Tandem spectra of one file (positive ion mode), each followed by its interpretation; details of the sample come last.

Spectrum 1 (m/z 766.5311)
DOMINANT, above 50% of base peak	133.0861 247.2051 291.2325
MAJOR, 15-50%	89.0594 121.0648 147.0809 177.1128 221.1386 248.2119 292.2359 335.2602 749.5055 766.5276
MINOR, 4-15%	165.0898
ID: Tentatively CCCCCCCCCc1ccc(OCCOCCOCCOCCOCCOCCOCCOCCOCCOCCOCCOCCO)cc1 or a related isomer (C39H72O13, [M+NH4]+). RT = 380 s.
Peaks: m/z 89.0594 C4H9O2+; m/z 121.0648 C8H9O+; m/z 147.0809 C10H11O+; m/z 221.1386 C10H21O5+; m/z 247.2051 C17H27O+; m/z 291.2325 C19H31O2+; m/z 749.5055 C39H73O13+; m/z 766.5276 C39H76NO13+ (precursor)
Structure candidates for C39H72O13 [M+NH4]+, most likely first: CCCCCCCCCc1ccc(OCCOCCOCCOCCOCCOCCOCCOCCOCCOCCOCCOCCO)cc1 (36%); CCC(C)CCC(CC)c1ccc(OCCOCCOCCOCCOCCOCCOCCOCCOCCOCCOCCOCCO)cc1 (4%); CCCCCCC(C)(C)c1ccc(OCCOCCOCCOCCOCCOCCOCCOCCOCCOCCOCCOCCO)cc1 (3%); other (57%)

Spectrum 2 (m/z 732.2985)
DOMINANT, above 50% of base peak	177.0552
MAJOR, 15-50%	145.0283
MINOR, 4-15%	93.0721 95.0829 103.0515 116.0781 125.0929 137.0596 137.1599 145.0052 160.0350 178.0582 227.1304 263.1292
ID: Likely formula C40H42O12 ([M+NH4]+, ion C40H46NO12+). This scan alone may not settle the call. RT = 314 s.
Peaks: m/z 137.0596 C8H9O2+; m/z 145.0283 C9H5O2+; m/z 177.0552 C10H9O3+; m/z 263.1292 C15H19O4+
Structure candidates for C40H42O12 [M+NH4]+, most likely first: COc1cc(C=CC(=O)OCC(Cc2ccc(O)c(OC)c2)C(COC(=O)C=Cc2ccc(O)c(OC)c2)Cc2ccc(O)c(OC)c2)ccc1O (27%); COc1ccc(C=CC(=O)OCC(Cc2ccc(O)c(OC)c2)C(COC(=O)C=Cc2ccc(O)c(OC)c2)Cc2ccc(O)c(OC)c2)cc1O (16%); COc1cc(C=CC(=O)Oc2ccc(CC(CO)C(CO)Cc3ccc(OC(=O)C=Cc4ccc(O)c(OC)c4)c(OC)c3)cc2OC)ccc1O (4%); other (53%)

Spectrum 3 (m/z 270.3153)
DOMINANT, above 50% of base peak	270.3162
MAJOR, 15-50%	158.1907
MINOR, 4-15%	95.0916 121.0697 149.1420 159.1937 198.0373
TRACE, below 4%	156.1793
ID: [M]+ of C18H40N; best candidate, uncertain: Dimethyldioctylammonium, CCCCCCCC[N+](C)(C)CCCCCCCC. RT = 341 s.
Peaks: m/z 158.1907 C10H24N+; m/z 270.3162 C18H40N+ (precursor)
Structure candidates for C18H40N [M]+, most likely first: Dimethyldioctylammonium, CCCCCCCC[N+](C)(C)CCCCCCCC (58%); other (42%)

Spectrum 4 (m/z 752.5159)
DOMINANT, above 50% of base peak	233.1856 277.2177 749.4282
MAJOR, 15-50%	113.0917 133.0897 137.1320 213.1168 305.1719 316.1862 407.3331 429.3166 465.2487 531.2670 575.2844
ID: Ion formula C38H74NO13+; adduct and structure open. This scan alone may not settle the call. RT = 361 s

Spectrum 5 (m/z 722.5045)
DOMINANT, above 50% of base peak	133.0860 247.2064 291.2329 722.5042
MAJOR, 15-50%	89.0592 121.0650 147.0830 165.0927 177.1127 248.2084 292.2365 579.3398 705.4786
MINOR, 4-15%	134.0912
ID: Tentatively CCCCCCCCCc1ccc(OCCOCCOCCOCCOCCOCCOCCOCCOCCOCCOCCO)cc1 or a related isomer (C37H68O12, [M+NH4]+). RT = 381 s.
Peaks: m/z 89.0592 C4H9O2+; m/z 121.0650 C8H9O+; m/z 247.2064 C17H27O+; m/z 291.2329 C19H31O2+; m/z 579.3398 C28H51O12+; m/z 705.4786 C37H69O12+; m/z 722.5042 C37H72NO12+ (precursor)
Structure candidates for C37H68O12 [M+NH4]+, most likely first: CCCCCCCCCc1ccc(OCCOCCOCCOCCOCCOCCOCCOCCOCCOCCOCCO)cc1 (27%); CCCCCCC(C)(C)c1ccc(OCCOCCOCCOCCOCCOCCOCCOCCOCCOCCOCCO)cc1 (14%); CCC(C)CCC(CC)c1ccc(OCCOCCOCCOCCOCCOCCOCCOCCOCCOCCOCCO)cc1 (3%); other (56%)

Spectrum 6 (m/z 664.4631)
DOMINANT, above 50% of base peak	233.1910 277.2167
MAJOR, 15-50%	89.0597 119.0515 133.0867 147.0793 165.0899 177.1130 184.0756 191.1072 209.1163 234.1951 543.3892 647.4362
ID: Ion formula probably C34H66NO11+. Class: Phenol ethers. RT = 360 s.
Peaks: m/z 89.0597 C4H9O2+; m/z 184.0756 C12H10NO+; m/z 191.1072 C12H15O2+; m/z 209.1163 C12H17O3+; m/z 233.1910 C16H25O+; m/z 277.2167 C18H29O2+; m/z 543.3892 C30H55O8+; m/z 647.4362 C34H63O11+

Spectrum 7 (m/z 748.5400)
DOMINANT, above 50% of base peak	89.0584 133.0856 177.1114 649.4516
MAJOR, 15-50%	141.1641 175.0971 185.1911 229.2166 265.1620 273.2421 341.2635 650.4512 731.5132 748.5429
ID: Ion formula probably C36H78NO14+. RT = 353 s.
Peaks: m/z 141.1641 C10H21+; m/z 175.0971 C8H15O4+; m/z 185.1911 C12H25O+; m/z 229.2166 C14H29O2+; m/z 273.2421 C16H33O3+; m/z 649.4516 C34H65O11+; m/z 650.4512 C33H64NO11+; m/z 731.5132 C36H75O14+; m/z 748.5429 C36H78NO14+ (precursor)

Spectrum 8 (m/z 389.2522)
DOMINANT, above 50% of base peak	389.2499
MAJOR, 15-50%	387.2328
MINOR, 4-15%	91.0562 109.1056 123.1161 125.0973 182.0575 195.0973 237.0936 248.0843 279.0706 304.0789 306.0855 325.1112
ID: Fragments with one fitting formula: 123.1161 C9H15+. No formula scored well. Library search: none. RT = 221 s

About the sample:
Sample origin: Homo sapiens
MS platform: maXis
Time: clinic visit
Clinical group: transplant recipients, chronic illness
Treatment: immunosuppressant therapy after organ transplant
Material: hand skin swab
Method: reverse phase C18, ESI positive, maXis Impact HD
Side: Left
Extract: methanol 100%
Title: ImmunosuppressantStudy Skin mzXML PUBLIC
